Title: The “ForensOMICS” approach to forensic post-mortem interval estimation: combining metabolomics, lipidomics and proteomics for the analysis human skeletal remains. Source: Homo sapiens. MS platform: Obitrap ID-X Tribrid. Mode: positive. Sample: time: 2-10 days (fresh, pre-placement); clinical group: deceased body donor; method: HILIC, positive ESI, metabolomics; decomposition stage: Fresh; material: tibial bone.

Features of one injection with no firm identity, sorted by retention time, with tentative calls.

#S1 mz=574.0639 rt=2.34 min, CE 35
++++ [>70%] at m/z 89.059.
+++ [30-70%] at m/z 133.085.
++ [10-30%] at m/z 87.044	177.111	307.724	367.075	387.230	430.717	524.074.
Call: Unknown.

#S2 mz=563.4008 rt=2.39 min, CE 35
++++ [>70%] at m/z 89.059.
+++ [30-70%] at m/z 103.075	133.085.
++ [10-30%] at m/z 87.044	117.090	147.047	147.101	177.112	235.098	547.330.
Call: Not annotated. The spectrum may be mixed.

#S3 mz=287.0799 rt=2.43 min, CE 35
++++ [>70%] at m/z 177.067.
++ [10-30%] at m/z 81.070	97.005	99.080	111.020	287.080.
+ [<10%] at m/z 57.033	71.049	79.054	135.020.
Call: Likely CCC1(COP(C)(=O)OC)COP(C)(=O)OC1 (C9H20O6P2, [M+H]+). Likely class: Organooxygen compounds.
Possible structures for C9H20O6P2 [M+H]+ (probability): CCC1(COP(C)(=O)OC)COP(C)(=O)OC1 78%; other 22%
Fragment ions: 71.049 C4H7O+; 79.054 C6H7+; 81.070 C6H9+; 97.005 CH6O3P+; 99.080 C6H11O+; 111.020 C2H8O3P+; 135.020 C4H8O3P+; 177.067 C7H14O3P+; 287.080 precursor

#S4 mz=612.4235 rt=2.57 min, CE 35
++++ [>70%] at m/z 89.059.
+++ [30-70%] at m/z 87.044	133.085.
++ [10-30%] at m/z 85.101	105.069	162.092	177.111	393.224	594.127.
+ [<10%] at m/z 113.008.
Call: No confident match or formula. The spectrum may be mixed.

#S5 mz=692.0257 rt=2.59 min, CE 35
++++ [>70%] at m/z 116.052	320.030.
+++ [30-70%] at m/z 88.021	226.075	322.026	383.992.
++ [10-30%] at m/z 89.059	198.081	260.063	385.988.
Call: No annotation.

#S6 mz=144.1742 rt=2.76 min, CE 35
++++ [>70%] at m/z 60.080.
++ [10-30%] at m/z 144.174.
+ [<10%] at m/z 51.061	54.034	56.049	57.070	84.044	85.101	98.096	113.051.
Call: C9H22N+; most likely C9H21N as [M+H]+. No structure assigned.
Possible structures for C9H21N [M+H]+ (probability): Tripropylamine, CCCN(CCC)CCC 16%; N-propylhexan-2-amine, CCCCC(C)NCCC 5%; other 79%
Fragment ions: 57.070 C4H9+; 60.080 C3H10N+; 144.174 precursor

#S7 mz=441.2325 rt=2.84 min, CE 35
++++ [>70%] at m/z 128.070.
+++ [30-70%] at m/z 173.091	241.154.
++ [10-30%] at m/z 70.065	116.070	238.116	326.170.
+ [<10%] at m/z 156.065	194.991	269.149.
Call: Tentative composition C20H33N4O7+.
Fragment ions: 70.065 C4H8N+; 116.070 C5H10NO2+; 128.070 C6H10NO2+; 156.065 C7H10NO3+; 173.091 C7H13N2O3+; 241.154 C12H21N2O3+; 269.149 C13H21N2O4+; 326.170 C15H24N3O5+

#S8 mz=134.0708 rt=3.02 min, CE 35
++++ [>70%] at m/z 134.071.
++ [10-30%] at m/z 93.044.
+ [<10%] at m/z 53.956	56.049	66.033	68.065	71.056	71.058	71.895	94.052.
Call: Composition C7H8N3+; not identified further. This scan alone may not settle the call.
Fragment ions: 56.049 C3H6N+; 66.033 C4H4N+; 93.044 C5H5N2+; 134.071 precursor

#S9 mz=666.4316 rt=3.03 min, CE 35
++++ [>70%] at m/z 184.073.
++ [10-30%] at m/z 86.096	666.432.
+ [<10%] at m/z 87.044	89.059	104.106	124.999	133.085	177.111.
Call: Tentative composition C33H65NO10P+.
Fragment ions: 86.096 C5H12N+; 89.059 C4H9O2+; 124.999 C2H6O4P+; 133.085 C6H13O3+; 184.073 C5H15NO4P+; 666.432 precursor

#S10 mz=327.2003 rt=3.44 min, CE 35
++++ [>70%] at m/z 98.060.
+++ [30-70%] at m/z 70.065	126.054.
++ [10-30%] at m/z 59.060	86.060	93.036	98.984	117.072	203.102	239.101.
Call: Unassigned. The spectrum may be mixed.

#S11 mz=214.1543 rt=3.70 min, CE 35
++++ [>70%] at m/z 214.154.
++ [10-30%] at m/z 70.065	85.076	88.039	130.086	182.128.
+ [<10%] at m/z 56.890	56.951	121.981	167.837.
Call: Tentative composition C10H20N3O2+.
Fragment ions: 70.065 C4H8N+; 85.076 C4H9N2+; 88.039 C3H6NO2+; 130.086 C6H12NO2+; 182.128 C9H16N3O+; 214.154 precursor

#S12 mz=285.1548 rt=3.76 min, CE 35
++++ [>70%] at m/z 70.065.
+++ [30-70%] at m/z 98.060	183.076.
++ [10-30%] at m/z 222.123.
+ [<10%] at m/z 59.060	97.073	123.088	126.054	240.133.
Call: C12H21N4O4+; most likely C12H20N4O4 as [M+H]+. No structure assigned. Likely class: Carboxylic acids and derivatives.
Fragment ions: 59.060 C2H7N2+; 70.065 C4H8N+; 98.060 C5H8NO+; 126.054 C6H8NO2+; 183.076 C8H11N2O3+; 222.123 C11H16N3O2+; 240.133 C11H18N3O3+

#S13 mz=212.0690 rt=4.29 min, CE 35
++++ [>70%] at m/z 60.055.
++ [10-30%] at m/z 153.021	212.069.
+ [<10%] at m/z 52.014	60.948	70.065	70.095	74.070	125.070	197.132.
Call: C8H11ClN5+; most likely C8H10ClN5 as [M+H]+. No structure assigned.
Possible structures for C8H10ClN5 [M+H]+ (probability): Chlorophenylbiguanide, N=C(N)NC(=N)Nc1cccc(Cl)c1 36%; 2-(4-chlorophenyl)-1-(diaminomethylidene)guanidine, NC(N)=NC(N)=Nc1ccc(Cl)cc1 29%; 2-(2-chlorophenyl)-1-(diaminomethylidene)guanidine, NC(N)=NC(N)=Nc1ccccc1Cl 5%; other 30%
Fragment ions: 70.065 C4H8N+; 153.021 C7H6ClN2+; 212.069 precursor

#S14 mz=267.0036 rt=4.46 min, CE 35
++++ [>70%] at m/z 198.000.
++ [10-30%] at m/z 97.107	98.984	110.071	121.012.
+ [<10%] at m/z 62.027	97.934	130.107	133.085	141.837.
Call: Not annotated.

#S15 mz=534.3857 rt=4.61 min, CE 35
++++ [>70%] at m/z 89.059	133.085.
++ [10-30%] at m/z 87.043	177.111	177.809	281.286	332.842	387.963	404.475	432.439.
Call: Unassigned. The spectrum may be mixed.

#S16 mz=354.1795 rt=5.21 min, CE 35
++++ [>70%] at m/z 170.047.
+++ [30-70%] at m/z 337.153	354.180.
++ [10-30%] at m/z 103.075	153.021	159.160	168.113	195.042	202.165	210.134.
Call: Precursor loses NH3 to 337.153.

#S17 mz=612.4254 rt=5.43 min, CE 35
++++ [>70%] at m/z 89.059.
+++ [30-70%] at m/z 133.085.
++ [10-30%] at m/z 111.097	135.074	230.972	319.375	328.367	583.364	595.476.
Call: No annotation.

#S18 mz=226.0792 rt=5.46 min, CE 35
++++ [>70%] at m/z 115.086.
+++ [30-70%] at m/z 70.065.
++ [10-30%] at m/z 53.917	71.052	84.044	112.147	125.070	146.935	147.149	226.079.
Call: Unassigned.

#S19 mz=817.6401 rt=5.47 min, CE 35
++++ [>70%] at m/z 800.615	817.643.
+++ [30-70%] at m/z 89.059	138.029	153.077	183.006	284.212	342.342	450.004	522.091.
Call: Tentative composition C45H90N2O8P+.
Fragment ions: 153.077 C8H11NO2+•; 800.615 C45H87NO8P+; 817.643 precursor

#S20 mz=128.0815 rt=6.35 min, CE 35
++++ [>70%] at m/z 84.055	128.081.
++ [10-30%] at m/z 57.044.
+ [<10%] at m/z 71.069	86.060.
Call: C5H10N3O+; most likely C5H9N3O as [M+H]+. No structure assigned.
Fragment ions: 57.044 C2H5N2+; 84.055 C3H6N3+; 128.081 precursor

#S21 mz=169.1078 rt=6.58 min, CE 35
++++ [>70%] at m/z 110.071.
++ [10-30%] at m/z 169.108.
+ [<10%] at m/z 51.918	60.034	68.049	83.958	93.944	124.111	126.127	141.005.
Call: C7H13N4O+; most likely C7H12N4O as [M+H]+. No structure assigned. This scan alone may not settle the call.
Fragment ions: 68.049 C4H6N+; 110.071 C5H8N3+; 169.108 precursor

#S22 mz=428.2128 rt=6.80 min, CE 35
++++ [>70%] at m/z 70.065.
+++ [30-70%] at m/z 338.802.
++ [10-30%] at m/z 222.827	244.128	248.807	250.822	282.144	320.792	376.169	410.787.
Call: Not annotated. The spectrum may be mixed.

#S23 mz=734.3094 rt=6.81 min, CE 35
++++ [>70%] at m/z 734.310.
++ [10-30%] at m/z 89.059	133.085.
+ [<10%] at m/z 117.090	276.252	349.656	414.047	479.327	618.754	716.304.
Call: C34H45N7NaO10+; most likely C34H45N7O10 as [M+Na]+. No structure assigned. Another ion of the same compound would help confirm this. The spectrum may be mixed.
Fragment ions: 117.090 C6H13O2+; 276.252 C15H34NO3+; 734.310 precursor

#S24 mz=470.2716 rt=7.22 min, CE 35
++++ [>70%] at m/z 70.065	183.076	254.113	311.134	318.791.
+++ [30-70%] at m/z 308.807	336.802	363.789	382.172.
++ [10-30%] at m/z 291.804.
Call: No confident match or formula. The spectrum may be mixed.

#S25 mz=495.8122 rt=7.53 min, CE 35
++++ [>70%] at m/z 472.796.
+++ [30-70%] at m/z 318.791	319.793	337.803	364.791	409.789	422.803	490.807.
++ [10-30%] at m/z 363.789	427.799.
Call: Likely inorganic or metal-containing ion. The spectrum may be mixed.

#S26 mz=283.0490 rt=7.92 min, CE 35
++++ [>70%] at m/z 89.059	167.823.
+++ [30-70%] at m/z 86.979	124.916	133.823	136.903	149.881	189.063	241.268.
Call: Likely inorganic or metal-containing ion.

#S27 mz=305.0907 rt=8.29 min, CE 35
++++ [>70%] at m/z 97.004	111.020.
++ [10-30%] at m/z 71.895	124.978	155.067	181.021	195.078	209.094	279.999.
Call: Tentative composition C9H23O7P2+. The spectrum may be mixed.
Fragment ions: 97.004 CH6O3P+; 111.020 C2H8O3P+; 209.094 C8H18O4P+

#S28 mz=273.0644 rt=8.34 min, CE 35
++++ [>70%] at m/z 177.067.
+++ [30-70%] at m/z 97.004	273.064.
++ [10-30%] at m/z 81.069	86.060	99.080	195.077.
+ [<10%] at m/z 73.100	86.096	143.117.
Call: Not annotated.

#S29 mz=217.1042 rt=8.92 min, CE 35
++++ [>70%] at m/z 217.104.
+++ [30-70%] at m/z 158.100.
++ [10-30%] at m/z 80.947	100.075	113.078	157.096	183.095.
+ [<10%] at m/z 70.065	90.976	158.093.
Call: Unassigned. The spectrum may be mixed.

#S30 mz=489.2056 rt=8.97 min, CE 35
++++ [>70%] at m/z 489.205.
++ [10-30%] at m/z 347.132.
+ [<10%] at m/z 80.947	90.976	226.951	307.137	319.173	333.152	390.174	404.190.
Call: Candidate ion formulas, none certain: C21H33N2O11+, score 0.64. If C21H33N2O11+: assigned ions: 404.190 C18H30NO9+, 390.174 C17H28NO9+, 347.132 C15H23O9+, 333.152 C15H25O8+, 319.173 C15H27O7+, 307.137 C13H23O8+.
